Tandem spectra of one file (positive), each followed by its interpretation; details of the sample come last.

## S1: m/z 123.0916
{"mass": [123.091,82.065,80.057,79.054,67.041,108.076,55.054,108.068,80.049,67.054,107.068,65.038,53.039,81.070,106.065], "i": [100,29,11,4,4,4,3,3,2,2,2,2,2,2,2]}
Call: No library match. No confident formula. Fragments with one fitting formula: 106.065 C7H8N+, 82.065 C5H8N+, 81.070 C6H9+, 80.049 C5H6N+, 79.054 C6H7+, 67.054 C5H7+, 65.038 C5H5+, 55.054 C4H7+, 53.039 C4H5+. RT = 1082 s

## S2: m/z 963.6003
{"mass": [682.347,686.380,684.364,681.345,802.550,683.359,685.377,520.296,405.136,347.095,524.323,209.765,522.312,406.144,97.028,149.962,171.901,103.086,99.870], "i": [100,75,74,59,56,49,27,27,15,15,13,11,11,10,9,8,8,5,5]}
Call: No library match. No confident formula. Fragments with one fitting formula: 103.086 C4H11N2O+, 97.028 C5H5O2+. RT = 1083 s

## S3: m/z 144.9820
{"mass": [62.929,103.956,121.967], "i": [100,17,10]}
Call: Likely inorganic or metal-containing ion. RT = 1084 s

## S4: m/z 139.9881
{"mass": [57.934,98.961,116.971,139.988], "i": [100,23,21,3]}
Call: Likely inorganic or metal-containing ion. RT = 1085 s

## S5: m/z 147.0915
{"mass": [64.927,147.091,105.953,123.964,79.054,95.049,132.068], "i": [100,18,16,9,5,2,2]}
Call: Ion formula probably C9H11N2+. The call may need more than this one scan. Much of the strong signal is not assigned to this ion. RT = 1086 s

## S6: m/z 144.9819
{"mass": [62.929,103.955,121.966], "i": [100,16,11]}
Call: Likely inorganic or metal-containing ion. RT = 1088 s

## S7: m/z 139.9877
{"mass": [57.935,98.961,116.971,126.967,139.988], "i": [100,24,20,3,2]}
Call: Likely inorganic or metal-containing ion. RT = 1088 s

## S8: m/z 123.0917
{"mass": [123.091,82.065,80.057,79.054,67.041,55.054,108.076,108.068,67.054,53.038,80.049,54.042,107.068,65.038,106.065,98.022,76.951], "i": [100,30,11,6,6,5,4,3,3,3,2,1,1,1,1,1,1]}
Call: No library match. No confident formula. Fragments with one fitting formula: 82.065 C5H8N+, 80.049 C5H6N+, 79.054 C6H7+, 67.054 C5H7+, 55.054 C4H7+, 53.038 C4H5+. RT = 1089 s

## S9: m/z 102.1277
{"mass": [58.065,74.096,102.127,72.080,59.073], "i": [100,58,50,18,3], "label": ["C3H8N+ loss of C3H8","C4H12N+ loss of C2H4","precursor","C4H10N+ loss of C2H6",""]}
Call: Likely Triethylamine, CCN(CC)CC (C6H15N, [M+H]+). Likely class: Organonitrogen compounds. RT = 1090 s.
Chance of each structure for C6H15N [M+H]+: Triethylamine, CCN(CC)CC 76% | not listed 24%

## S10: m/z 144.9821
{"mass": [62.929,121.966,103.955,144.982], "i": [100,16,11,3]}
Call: Likely inorganic or metal-containing ion. RT = 1091 s

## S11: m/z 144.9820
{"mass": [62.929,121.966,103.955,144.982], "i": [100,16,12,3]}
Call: Likely inorganic or metal-containing ion. RT = 1093 s

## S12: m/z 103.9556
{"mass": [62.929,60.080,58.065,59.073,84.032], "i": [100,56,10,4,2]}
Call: Likely inorganic or metal-containing ion. A better scan would help confirm this. RT = 1097 s

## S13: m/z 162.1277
{"mass": [162.128,146.096,147.104,127.018,147.086,133.844], "i": [100,19,15,7,5,3], "label": ["precursor","C10H12N+ loss of CH4","C10H13N+•","","",""]}
Call: Ion formula probably C11H16N+. RT = 1098 s.
Chance of each structure: (4-ethenylphenyl)-trimethylazanium, C=Cc1ccc([N+](C)(C)C)cc1 as [M]+ 10% | 1,1,3-trimethyl-2,3-dihydroindol-1-ium, CC1C[N+](C)(C)c2ccccc21 as [M]+ 5% | (2-ethenylphenyl)-trimethylazanium, C=Cc1ccccc1[N+](C)(C)C as [M]+ 4% | 2,5-dimethyl-5,6,7,8-tetrahydroquinoline, Cc1ccc2c(n1)CCCC2C as [M+H]+ 4% | Cc1ccc2c(c1)CC[N+]2(C)C as [M]+ (in silico) 3% | not listed 74%

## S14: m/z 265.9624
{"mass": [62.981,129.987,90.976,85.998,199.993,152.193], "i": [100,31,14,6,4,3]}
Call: Likely inorganic or metal-containing ion. RT = 1106 s

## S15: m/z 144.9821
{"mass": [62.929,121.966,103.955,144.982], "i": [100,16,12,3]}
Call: Likely inorganic or metal-containing ion. RT = 1107 s

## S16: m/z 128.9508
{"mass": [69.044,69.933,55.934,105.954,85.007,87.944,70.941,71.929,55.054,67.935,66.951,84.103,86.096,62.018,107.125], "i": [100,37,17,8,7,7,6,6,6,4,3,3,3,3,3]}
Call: Likely inorganic or metal-containing ion. A better scan would help confirm this. RT = 1111 s

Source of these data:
Species: Piper arboreum
Run details: method: Orbitrap ID-X, LC-MS/MS
Project: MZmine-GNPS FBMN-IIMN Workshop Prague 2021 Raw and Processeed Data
